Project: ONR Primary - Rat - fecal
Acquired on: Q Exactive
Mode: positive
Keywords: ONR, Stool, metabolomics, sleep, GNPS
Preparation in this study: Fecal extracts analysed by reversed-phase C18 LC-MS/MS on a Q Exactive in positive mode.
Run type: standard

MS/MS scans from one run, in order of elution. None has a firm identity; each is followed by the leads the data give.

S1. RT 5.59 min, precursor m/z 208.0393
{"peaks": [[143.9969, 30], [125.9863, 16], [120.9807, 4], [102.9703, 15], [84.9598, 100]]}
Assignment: Likely calcium adduct ion: CaC7H10N3O2+. (p = 0.80)

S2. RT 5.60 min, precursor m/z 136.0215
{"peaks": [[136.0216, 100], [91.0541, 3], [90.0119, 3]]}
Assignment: Ion formula probably C7H6NS+. A better scan would help confirm this.

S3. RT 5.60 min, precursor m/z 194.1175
{"peaks": [[194.1176, 100, "precursor"], [167.0703, 5], [135.0440, 57, "C8H7O2+"], [130.9891, 16], [129.9791, 3], [112.9784, 13], [112.9665, 3], [111.9685, 7], [107.0487, 4, "C7H7O+"], [95.0494, 3, "C6H7O+"], [71.9522, 31], [58.0656, 19, "C3H8N+"]]}
Assignment: Likely formula C11H16NO2 ([M]+, ion C11H16NO2+). (p = 0.81).
Possible structures for C11H16NO2 [M]+ (probability): (4-carboxyphenyl)methyl-trimethylazanium, C[N+](C)(C)Cc1ccc(C(=O)O)cc1 (48%); (3-carboxyphenyl)methyl-trimethylazanium, C[N+](C)(C)Cc1cccc(C(=O)O)c1 (3%); something else (49%)

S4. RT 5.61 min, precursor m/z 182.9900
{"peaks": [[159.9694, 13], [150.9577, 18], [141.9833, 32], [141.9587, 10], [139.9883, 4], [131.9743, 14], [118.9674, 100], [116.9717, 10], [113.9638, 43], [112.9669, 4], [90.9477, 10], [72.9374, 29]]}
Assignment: Reads as inorganic or metal-containing ion. (p = 0.80)

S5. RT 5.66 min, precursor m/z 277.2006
{"peaks": [[263.3217, 6], [233.1327, 36], [191.0861, 12], [128.1063, 7], [117.0701, 26, "C9H9+"], [105.0702, 36, "C8H9+"], [91.0542, 28, "C7H7+"], [87.0441, 8, "C4H7O2+"], [84.0808, 8], [72.9573, 5], [59.0496, 100, "C3H7O+"], [57.0704, 11, "C4H9+"]]}
Assignment: Likely formula C14H28O5 ([M+H]+, ion C14H29O5+). (p = 0.76)

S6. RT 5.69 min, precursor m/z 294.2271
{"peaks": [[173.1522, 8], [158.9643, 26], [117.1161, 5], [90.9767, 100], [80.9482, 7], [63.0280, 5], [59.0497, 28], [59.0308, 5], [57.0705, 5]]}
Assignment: Ion formula probably C14H32NO5+. Much of the strong signal is not assigned to this ion.

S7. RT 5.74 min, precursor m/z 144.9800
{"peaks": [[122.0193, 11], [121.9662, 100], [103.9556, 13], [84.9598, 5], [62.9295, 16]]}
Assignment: Reads as inorganic or metal-containing ion. (p = 0.80)

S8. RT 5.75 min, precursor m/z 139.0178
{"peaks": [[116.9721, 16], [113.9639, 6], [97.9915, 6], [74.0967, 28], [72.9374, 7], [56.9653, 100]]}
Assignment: Reads as inorganic or metal-containing ion. (p = 0.80)

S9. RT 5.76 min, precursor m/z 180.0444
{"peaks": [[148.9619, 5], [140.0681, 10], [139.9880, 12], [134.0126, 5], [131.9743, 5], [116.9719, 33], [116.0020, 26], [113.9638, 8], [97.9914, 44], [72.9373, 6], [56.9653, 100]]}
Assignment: Likely calcium adduct ion: CaC6H10N3O+. (p = 0.94)

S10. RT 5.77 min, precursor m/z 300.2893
{"peaks": [[300.2890, 35, "precursor"], [283.2821, 10], [282.2788, 100, "C18H36NO+"], [268.0970, 5], [107.0413, 4], [100.0760, 21, "C5H10NO+"], [86.0603, 6, "C4H8NO+"]]}
Assignment: A weak lead: SPB 18:1;O2, C18H37NO2, [M+H]+. (p = 0.58)

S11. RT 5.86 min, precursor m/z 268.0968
{"peaks": [[268.0969, 100, "precursor"], [212.1070, 16, "C14H14NO+"], [198.2426, 1], [184.1125, 6, "C13H14N+"], [90.9768, 2], [68.0904, 1], [63.0723, 1]]}
Assignment: Composition C16H14NO3+; not identified further. Likely class: Coumarins and derivatives. (p = 1.00).
Possible structures (probability): Coumarin 343, O=C(O)c1cc2cc3c4c(c2oc1=O)CCCN4CCC3 as [M+H-H2O]+ (30%); Cc1cc(=O)oc2c1c(=O)n1c3c(cccc23)CCC1 as [M+H]+ (4%); something else (66%)

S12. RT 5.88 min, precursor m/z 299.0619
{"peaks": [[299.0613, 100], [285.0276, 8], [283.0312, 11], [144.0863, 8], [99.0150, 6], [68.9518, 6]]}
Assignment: Ion formula probably C12H16N2O3PS+.

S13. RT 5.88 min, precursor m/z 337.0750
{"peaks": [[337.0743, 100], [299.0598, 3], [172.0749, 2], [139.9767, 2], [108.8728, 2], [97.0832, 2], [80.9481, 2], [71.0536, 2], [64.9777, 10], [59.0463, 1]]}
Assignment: Reads as siloxane background ion. A better scan would help confirm this. (p = 0.93)

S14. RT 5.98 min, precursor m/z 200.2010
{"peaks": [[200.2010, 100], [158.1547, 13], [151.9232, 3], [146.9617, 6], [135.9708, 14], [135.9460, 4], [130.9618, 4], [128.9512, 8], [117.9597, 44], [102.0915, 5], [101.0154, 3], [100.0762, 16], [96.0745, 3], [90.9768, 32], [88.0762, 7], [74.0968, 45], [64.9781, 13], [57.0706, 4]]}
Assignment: Likely formula C12H25NO ([M+H]+, ion C12H26NO+).

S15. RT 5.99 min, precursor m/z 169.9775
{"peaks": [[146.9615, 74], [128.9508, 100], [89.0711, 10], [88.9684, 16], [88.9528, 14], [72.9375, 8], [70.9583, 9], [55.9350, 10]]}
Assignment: Reads as inorganic or metal-containing ion. (p = 0.80)

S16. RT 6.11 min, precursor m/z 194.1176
{"peaks": [[194.1176, 100, "precursor"], [148.9766, 4], [139.1117, 4, "C9H15O+"], [136.0476, 3], [135.0441, 66, "C8H7O2+"], [130.9890, 16], [130.9776, 3], [112.9786, 15], [112.9670, 5], [111.9684, 7], [107.0492, 4, "C7H7O+"], [71.9522, 29], [58.0657, 20, "C3H8N+"]]}
Assignment: Likely formula C11H16NO2 ([M]+, ion C11H16NO2+). (p = 0.81).
Possible structures for C11H16NO2 [M]+ (probability): (4-carboxyphenyl)methyl-trimethylazanium, C[N+](C)(C)Cc1ccc(C(=O)O)cc1 (48%); (3-carboxyphenyl)methyl-trimethylazanium, C[N+](C)(C)Cc1cccc(C(=O)O)c1 (3%); something else (49%)

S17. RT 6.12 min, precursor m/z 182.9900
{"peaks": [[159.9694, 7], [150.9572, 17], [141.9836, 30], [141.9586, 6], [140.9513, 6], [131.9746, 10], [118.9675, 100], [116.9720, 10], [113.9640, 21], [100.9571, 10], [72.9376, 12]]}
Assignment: Reads as inorganic or metal-containing ion. (p = 0.80)

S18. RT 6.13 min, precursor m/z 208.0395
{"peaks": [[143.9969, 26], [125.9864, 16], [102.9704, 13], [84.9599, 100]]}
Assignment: Likely calcium adduct ion: CaC7H10N3O2+. (p = 0.80)

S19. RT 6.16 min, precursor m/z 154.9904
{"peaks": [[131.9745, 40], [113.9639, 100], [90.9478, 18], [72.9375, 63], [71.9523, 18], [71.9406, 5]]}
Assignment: Reads as inorganic or metal-containing ion. (p = 0.80)
